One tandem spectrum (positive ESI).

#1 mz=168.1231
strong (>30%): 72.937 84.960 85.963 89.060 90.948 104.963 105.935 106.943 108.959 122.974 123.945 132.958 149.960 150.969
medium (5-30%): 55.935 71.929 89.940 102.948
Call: Reads as inorganic or metal-containing ion. Confidence 0.80. It comes off at 3.1 min.

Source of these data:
Source: Mus musculus
Mass spectrometer: Q Exactive HF
Sample metadata: material: pancreatic islets
Title: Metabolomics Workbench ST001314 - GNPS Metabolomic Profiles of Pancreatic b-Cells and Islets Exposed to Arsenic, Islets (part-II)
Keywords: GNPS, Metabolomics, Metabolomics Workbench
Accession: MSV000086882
